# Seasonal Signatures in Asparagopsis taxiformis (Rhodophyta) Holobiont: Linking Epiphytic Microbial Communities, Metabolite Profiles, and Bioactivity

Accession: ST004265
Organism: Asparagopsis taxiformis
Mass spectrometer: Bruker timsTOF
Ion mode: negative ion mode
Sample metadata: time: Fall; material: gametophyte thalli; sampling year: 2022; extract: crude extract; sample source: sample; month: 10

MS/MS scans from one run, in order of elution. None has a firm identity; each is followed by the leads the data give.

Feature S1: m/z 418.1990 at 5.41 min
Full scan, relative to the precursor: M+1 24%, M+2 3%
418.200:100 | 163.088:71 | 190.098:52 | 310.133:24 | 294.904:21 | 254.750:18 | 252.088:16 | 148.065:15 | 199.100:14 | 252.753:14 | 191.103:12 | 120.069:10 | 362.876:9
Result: Tentative composition C22H24N7O2-. A better scan would help confirm this.
Peak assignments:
120.069 C7H8N2-•
148.065 C8H8N2O-•
163.088 C9H11N2O-
190.098 C10H12N3O-
199.100 C11H11N4-
418.200 C22H24N7O2- precursor
Possible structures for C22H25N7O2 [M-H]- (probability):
Cn1cc(-c2[nH]c3cc(NC(=O)C(N)C4CCCCC4)cc4c3c2C=NNC4=O)cn1: 24%
Cc1n[nH]c(C)c1Cc1c(C(=O)N2CCC(c3ccnc4ccnn34)CC2)noc1C: 3%
something else: 73%

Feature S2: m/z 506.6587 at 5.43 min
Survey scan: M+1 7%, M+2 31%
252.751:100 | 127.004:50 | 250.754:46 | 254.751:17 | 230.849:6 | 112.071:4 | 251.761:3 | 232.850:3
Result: Likely inorganic or metal-containing ion.

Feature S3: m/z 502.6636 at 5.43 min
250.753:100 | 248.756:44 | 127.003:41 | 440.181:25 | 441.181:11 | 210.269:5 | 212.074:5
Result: Likely inorganic or metal-containing ion.

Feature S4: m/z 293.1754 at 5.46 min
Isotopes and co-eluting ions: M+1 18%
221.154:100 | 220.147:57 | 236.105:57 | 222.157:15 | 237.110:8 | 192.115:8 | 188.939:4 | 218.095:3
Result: [M-H]- of C17H26O4; a weak lead is CC(C)(C)C1=CC(O)(CCC(=O)O)C=C(C(C)(C)C)C1=O or something close to it.
Peak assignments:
220.147 C14H20O2-•
221.154 C14H21O2-
236.105 C13H16O4-•
Possible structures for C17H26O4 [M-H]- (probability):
CC(C)(C)C1=CC(O)(CCC(=O)O)C=C(C(C)(C)C)C1=O: 44%
2-(3,5-ditert-butyl-4-hydroxyphenoxy)propanoic acid, CC(Oc1cc(C(C)(C)C)c(O)c(C(C)(C)C)c1)C(=O)O: 10%
something else: 46%

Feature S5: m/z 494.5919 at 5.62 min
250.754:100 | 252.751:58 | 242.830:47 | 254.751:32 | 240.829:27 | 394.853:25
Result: Likely inorganic or metal-containing ion.

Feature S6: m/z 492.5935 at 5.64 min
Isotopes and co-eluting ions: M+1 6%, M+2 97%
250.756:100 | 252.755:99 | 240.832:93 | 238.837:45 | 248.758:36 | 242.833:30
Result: Likely inorganic or metal-containing ion.

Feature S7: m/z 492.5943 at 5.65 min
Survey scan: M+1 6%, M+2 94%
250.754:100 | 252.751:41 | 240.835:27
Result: Likely inorganic or metal-containing ion.

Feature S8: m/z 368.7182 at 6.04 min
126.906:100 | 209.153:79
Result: Likely inorganic or metal-containing ion. A better scan would help confirm this.
